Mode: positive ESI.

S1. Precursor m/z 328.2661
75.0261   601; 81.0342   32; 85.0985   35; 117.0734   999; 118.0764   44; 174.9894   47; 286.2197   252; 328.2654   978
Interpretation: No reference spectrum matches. Candidate ion formulas, none certain: C19H38NOS+ (score 0.32, explains 83%). Losses from the precursor: C3H6 to 286.2197. Observed at 5.0 min.

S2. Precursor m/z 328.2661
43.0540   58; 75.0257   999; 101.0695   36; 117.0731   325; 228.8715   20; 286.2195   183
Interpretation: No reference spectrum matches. Candidate ion formulas, none certain: C19H38NOS+ (score 0.36, explains 71%). Losses from the precursor: C3H6 to 286.2195. Small ions: 43.0540 C3H7+. Observed at 5.0 min.

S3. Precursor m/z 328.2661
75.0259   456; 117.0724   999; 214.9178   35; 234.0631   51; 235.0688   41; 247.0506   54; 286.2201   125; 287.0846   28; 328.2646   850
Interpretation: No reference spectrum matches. Candidate ion formulas, none certain: C19H38NOS+ (score 0.28, explains 60%). Losses from the precursor: C3H6 to 286.2201. Observed at 5.0 min.

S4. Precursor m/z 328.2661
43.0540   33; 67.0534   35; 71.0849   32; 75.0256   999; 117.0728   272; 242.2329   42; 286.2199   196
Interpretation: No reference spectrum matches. Candidate ion formulas, none certain: C19H38NOS+ (score 0.34, explains 88%). Losses from the precursor: C3H6 to 286.2199. Observed at 5.0 min.

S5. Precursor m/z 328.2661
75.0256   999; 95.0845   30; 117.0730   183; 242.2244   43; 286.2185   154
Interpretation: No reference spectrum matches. Candidate ion formulas, none certain: C19H38NOS+ (score 0.34, explains 85%). Losses from the precursor: C3H6 to 286.2185. Observed at 5.1 min.

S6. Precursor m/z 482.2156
159.1170   549 C12H15+; 171.1160   264 C13H15+; 218.0806   178 C12H12NO3+; 227.1070   208 C15H15O2+; 255.1334   249; 264.0823   230; 265.1179   169; 283.1292   508; 312.1577   186 C19H22NO3+; 418.2054   438; 436.2108   226 C26H30NO5+ loss of CH2O2; 446.1937   999 C27H28NO5+ loss of 2 H2O; 464.2021   651; 482.2133   283 C27H32NO7+ (precursor)
Interpretation: Ion formula probably C27H32NO7+. This scan alone may not settle the call. Estimated probability 0.89. Observed at 5.1 min.

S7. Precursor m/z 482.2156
43.0177   407 C2H3O+; 91.0532   387 C7H7+; 95.0499   380 C6H7O+; 119.0494   344 C8H7O+; 142.0784   316 C11H10+•; 143.0827   549; 156.0917   341; 162.0561   716; 171.1177   585 C13H15+; 185.0968   741 C13H13O+; 199.1116   999 C14H15O+; 206.1074   360 C16H14+•; 227.1046   393; 237.1269   444 C17H17O+
Interpretation: C27H32NO7+; most likely C27H31NO7 as [M+H]+. No structure assigned. This scan alone may not settle the call. Estimated probability 0.83. Observed at 5.1 min.

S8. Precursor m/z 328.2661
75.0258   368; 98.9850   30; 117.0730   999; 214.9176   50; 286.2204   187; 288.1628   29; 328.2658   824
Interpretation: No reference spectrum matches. Candidate ion formulas, none certain: C19H38NOS+ (score 0.47, explains 71%). Losses from the precursor: C3H6 to 286.2204. Observed at 5.1 min.

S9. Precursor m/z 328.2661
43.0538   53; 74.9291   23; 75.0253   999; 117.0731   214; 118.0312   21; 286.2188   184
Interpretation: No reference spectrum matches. Candidate ion formulas, none certain: C19H38NOS+ (score 0.31, explains 85%). Losses from the precursor: C3H6 to 286.2188. Small ions: 43.0538 C3H7+. Observed at 5.1 min.

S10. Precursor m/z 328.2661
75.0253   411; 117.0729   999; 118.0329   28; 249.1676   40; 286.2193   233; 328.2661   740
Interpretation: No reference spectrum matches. Candidate ion formulas, none certain: C19H38NOS+ (score 0.34, explains 87%). Losses from the precursor: C3H6 to 286.2193. Observed at 5.1 min.

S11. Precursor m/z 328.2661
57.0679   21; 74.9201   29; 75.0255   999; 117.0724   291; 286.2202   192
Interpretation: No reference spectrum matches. Candidate ion formulas, none certain: C19H38NOS+ (score 0.27, explains 76%). Losses from the precursor: C3H6 to 286.2202. Observed at 5.1 min.

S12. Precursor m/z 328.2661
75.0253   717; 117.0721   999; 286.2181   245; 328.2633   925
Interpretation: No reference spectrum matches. Candidate ion formulas, none certain: C19H38NOS+ (score 0.19, explains 90%). Losses from the precursor: C3H6 to 286.2181. Observed at 5.2 min.

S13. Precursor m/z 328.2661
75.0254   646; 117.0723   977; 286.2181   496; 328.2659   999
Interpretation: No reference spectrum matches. Candidate ion formulas, none certain: C19H38NOS+ (score 0.19, explains 92%). Losses from the precursor: C3H6 to 286.2181. Observed at 5.2 min.

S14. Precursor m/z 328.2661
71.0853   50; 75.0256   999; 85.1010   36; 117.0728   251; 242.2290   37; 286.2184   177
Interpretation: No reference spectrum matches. Candidate ion formulas, none certain: C19H38NOS+ (score 0.30, explains 84%). Losses from the precursor: C3H6 to 286.2184. Observed at 5.2 min.

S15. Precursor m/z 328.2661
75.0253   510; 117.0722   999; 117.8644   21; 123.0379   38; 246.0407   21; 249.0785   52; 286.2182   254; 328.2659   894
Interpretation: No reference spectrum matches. Candidate ion formulas, none certain: C19H38NOS+ (score 0.16, explains 73%). Losses from the precursor: C3H6 to 286.2182. Observed at 5.2 min.

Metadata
Species: Penicillium atrosanguineum
MS platform: 6545 Q-TOF LC/MS
Preparation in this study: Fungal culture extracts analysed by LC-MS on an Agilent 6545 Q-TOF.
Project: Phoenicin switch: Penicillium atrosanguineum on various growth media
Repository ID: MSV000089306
